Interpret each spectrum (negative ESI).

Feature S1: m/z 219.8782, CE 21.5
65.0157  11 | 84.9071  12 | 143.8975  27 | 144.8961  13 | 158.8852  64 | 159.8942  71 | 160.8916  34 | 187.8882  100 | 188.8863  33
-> Likely inorganic or metal-containing ion. Confidence 0.80. Elutes at 721 s.

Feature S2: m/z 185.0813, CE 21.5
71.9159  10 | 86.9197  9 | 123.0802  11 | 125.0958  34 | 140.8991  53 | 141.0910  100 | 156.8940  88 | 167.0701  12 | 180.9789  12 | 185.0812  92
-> Neutral losses: H2O to 167.0701, CO2 to 141.0910. No formula scored well. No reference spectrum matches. Elutes at 721 s.

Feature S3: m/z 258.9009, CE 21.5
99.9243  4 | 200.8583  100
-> Likely inorganic or metal-containing ion. This scan alone may not settle the call. Confidence 0.78. Elutes at 722 s.

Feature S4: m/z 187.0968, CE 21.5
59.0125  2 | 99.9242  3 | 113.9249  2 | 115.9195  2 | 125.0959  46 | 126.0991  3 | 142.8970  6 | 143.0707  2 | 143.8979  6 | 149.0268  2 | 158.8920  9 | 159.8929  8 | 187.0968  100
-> Likely inorganic or metal-containing ion. This scan alone may not settle the call. Confidence 0.78. Elutes at 722 s.

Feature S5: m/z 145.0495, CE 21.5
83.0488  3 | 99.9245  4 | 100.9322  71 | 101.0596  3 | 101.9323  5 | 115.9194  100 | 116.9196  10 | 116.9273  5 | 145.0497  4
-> Likely inorganic or metal-containing ion. Confidence 0.80. The spectrum may be mixed. Elutes at 722 s.

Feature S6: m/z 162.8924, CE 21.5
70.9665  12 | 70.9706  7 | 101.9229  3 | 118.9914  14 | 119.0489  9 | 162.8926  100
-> Likely inorganic or metal-containing ion. This scan alone may not settle the call. Confidence 0.78. Elutes at 722 s.

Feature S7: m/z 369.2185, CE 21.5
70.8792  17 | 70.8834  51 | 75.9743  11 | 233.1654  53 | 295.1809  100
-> Tentative composition C22H29N2O3-. This scan alone may not settle the call. Confidence 0.82. Elutes at 723 s.

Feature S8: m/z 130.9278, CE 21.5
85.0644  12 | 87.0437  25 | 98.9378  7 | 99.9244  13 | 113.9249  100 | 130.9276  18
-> Likely inorganic or metal-containing ion. Confidence 0.80. Elutes at 723 s.

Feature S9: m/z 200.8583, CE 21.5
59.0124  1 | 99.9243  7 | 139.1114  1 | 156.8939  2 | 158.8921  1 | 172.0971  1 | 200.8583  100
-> Likely inorganic or metal-containing ion. Confidence 0.80. Elutes at 723 s.

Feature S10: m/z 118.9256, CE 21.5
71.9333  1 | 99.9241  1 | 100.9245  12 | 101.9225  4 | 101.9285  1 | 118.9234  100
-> Likely inorganic or metal-containing ion. Confidence 0.80. The spectrum may be mixed. Elutes at 723 s.

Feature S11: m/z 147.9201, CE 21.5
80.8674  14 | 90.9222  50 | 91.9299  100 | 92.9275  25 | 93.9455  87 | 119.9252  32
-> Likely inorganic or metal-containing ion. Confidence 0.80. Elutes at 724 s.

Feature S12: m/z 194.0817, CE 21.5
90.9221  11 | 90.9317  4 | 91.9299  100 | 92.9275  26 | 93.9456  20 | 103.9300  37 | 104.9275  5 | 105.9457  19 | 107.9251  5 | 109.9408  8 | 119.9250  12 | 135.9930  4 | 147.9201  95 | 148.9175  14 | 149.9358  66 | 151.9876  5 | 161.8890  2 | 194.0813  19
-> Likely inorganic or metal-containing ion. Confidence 0.80. The spectrum may be mixed. Elutes at 724 s.

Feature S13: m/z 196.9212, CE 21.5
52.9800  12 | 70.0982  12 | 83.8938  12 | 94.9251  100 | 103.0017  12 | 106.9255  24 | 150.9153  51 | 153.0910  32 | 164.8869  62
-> Likely inorganic or metal-containing ion. Confidence 0.80. Elutes at 724 s.

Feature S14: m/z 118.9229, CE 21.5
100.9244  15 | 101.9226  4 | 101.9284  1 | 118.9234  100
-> Likely inorganic or metal-containing ion. Confidence 0.80. The spectrum may be mixed. Elutes at 725 s.

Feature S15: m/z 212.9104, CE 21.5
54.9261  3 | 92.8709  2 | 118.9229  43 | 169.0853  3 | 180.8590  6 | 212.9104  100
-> Likely inorganic or metal-containing ion. This scan alone may not settle the call. Confidence 0.78. Elutes at 725 s.

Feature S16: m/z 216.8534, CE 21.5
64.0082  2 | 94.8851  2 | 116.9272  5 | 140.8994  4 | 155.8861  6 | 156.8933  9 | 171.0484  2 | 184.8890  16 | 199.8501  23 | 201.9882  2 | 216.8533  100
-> Likely inorganic or metal-containing ion. Confidence 0.80. Elutes at 725 s.

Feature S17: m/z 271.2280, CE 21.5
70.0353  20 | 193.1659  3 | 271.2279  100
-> Tentative composition C16H31O3-. This scan alone may not settle the call. Elutes at 725 s.

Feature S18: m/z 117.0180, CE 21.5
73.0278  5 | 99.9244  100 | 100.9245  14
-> Likely inorganic or metal-containing ion. Confidence 0.80. The spectrum may be mixed. Elutes at 725 s.

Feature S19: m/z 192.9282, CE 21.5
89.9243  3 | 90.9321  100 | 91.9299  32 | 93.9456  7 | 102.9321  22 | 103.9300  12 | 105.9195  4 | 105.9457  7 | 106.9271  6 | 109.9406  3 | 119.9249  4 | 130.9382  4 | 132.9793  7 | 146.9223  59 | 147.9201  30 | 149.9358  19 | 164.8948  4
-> Likely inorganic or metal-containing ion. Confidence 0.80. Elutes at 726 s.

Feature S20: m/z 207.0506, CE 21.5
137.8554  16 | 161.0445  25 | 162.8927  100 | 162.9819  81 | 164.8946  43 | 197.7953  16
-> Likely inorganic or metal-containing ion. Confidence 0.80. Elutes at 727 s.

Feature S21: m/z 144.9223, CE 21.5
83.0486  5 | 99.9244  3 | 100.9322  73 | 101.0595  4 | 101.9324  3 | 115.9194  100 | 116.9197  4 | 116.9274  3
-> Likely inorganic or metal-containing ion. Confidence 0.80. Elutes at 728 s.

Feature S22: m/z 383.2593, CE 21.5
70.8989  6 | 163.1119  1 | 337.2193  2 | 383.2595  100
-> Composition C25H35O3-; not identified further. This scan alone may not settle the call. Elutes at 728 s.

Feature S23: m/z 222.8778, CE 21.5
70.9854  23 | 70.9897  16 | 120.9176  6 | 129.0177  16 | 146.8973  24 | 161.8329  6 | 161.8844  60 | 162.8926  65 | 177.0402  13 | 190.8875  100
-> Likely inorganic or metal-containing ion. Confidence 0.80. Elutes at 729 s.

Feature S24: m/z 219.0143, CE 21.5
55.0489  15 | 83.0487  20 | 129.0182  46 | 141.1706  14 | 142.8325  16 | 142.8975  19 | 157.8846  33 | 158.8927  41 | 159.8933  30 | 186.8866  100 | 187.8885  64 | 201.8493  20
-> Likely inorganic or metal-containing ion. Confidence 0.80. Elutes at 729 s.

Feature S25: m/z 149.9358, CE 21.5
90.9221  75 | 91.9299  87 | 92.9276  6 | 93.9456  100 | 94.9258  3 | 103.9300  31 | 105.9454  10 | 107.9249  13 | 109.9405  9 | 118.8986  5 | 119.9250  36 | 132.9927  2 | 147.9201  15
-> Likely inorganic or metal-containing ion. Confidence 0.80. Elutes at 729 s.

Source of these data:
Organism or sample type: Solanum lycopersicum
MS platform: Thermo Q Exactive Plus Orbitrap
Preparation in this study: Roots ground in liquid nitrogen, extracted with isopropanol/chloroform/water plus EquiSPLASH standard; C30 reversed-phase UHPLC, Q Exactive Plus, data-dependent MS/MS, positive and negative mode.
Strain: Moneymaker
Material: roots
Extract: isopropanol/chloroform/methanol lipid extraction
Method: C30 reversed phase, negative mode
Treatment: hypoxia (48 h waterlogging)
Dataset: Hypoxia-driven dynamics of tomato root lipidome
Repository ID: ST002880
